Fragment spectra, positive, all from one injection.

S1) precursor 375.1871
m/z 86.0969 intensity 100 ann C5H12N+
m/z 84.0449 intensity 53 ann C4H6NO+
m/z 132.1017 intensity 46 ann C6H14NO2+
m/z 133.0607 intensity 44 ann C4H9N2O3+
m/z 226.0822 intensity 41 ann C9H12N3O4+
m/z 244.0928 intensity 31 ann C9H14N3O5+
m/z 88.0398 intensity 27 ann C3H6NO2+
m/z 294.1450 intensity 25 ann C14H20N3O4+ (CH7NO3 lost)
m/z 181.0610 intensity 24 ann C8H9N2O3+
m/z 227.0662 intensity 21 ann C9H11N2O5+
m/z 209.0557 intensity 16
m/z 129.0657 intensity 14 ann C5H9N2O2+
m/z 102.0553 intensity 13 ann C4H8NO2+
m/z 157.1334 intensity 12 ann C8H17N2O+
m/z 198.0873 intensity 12 ann C8H12N3O3+
m/z 83.0610 intensity 12 ann C4H7N2+
m/z 154.0971 intensity 8 ann C7H12N3O+
m/z 199.0711 intensity 8 ann C8H11N2O4+
m/z 133.1054 intensity 8
m/z 167.2038 intensity 8
m/z 323.9106 intensity 8
m/z 347.7919 intensity 8
m/z 186.9681 intensity 8
m/z 74.0607 intensity 7 ann C3H8NO+
m/z 277.0236 intensity 7
m/z 203.7943 intensity 7
m/z 196.9545 intensity 7
m/z 90.0349 intensity 6 ann C6H4N+
Best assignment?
C15H27N4O7+; most likely C15H26N4O7 as [M+H]+. No structure assigned. Confidence 0.80. RT = 51 s.
Candidates for C15H26N4O7 [M+H]+, with the chance of each: Gln-Asp-Leu, CC(C)CC(NC(=O)C(CC(=O)O)NC(=O)C(N)CCC(N)=O)C(=O)O: 0.19 | Asp-Gln-Ile, CCC(C)C(NC(=O)C(CCC(N)=O)NC(=O)C(N)CC(=O)O)C(=O)O: 0.11 | Glu-Asn-Ile, CCC(C)C(NC(=O)C(CC(N)=O)NC(=O)C(N)CCC(=O)O)C(=O)O: 0.10 | Gln-Asp-Ile, CCC(C)C(NC(=O)C(CC(=O)O)NC(=O)C(N)CCC(N)=O)C(=O)O: 0.10 | Asp-Gln-Leu, CC(C)CC(NC(=O)C(CCC(N)=O)NC(=O)C(N)CC(=O)O)C(=O)O: 0.07 | other: 0.43

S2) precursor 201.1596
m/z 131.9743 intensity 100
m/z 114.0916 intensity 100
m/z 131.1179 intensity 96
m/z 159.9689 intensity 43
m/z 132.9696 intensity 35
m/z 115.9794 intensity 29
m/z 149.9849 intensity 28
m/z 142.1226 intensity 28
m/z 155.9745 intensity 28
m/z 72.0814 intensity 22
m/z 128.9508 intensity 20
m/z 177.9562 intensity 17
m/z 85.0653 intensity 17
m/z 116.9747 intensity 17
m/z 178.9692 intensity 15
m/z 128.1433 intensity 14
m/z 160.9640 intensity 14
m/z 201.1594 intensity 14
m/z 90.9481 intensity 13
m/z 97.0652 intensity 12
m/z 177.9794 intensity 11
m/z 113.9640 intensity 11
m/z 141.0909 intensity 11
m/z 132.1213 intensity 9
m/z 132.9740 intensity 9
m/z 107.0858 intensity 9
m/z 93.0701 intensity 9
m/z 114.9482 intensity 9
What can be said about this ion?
C10H21N2O2+; most likely C10H20N2O2 as [M+H]+. No structure assigned. Much of the strong signal is not assigned to this ion. RT = 90 s

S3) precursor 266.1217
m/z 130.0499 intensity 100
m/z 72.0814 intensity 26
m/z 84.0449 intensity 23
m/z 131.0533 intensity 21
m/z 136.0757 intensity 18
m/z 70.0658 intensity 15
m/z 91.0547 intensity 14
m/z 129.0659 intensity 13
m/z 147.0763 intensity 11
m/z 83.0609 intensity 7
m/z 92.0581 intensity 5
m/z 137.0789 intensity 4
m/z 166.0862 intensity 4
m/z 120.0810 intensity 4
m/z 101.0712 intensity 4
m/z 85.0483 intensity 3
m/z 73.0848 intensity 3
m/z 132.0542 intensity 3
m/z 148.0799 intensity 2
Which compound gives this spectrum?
Likely Phenylacetylglutamine, NC(=O)CCC(NC(=O)Cc1ccccc1)C(=O)O (C13H16N2O4, [M+H]+). Likely class: Carboxylic acids and derivatives. The selected precursor is its M+1 isotope peak. Confidence 0.84. RT = 121 s

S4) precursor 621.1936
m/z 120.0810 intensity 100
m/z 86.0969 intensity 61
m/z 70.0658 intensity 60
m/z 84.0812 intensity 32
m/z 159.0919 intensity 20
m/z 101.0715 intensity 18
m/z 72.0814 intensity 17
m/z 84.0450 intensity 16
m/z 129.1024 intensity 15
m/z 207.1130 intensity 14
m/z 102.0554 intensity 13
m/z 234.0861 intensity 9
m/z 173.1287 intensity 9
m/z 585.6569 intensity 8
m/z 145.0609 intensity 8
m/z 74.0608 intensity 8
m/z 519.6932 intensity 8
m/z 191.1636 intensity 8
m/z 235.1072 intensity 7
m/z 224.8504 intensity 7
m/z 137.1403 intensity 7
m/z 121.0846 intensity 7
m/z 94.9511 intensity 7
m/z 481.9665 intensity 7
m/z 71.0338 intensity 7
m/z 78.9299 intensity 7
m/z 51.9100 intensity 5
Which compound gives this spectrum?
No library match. Formula: undetermined. Fragments with one fitting formula: 173.1287 C8H17N2O2+, 159.0919 C10H11N2+, 145.0609 C5H9N2O3+, 129.1024 C6H13N2O+, 120.0810 C8H10N+, 102.0554 C4H8NO2+, 101.0715 C4H9N2O+, 86.0969 C5H12N+, 84.0812 C5H10N+. Commonly read as 159.0919 (tryptophan immonium), 120.0810 (phenylalanine immonium), 86.0969 (leucine or isoleucine immonium), though other structures fit. RT = 160 s

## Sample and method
Species: Homo sapiens
MS platform: Q Exactive
Study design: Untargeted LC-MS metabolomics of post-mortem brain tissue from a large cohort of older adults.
This injection: material: brain tissue
Study: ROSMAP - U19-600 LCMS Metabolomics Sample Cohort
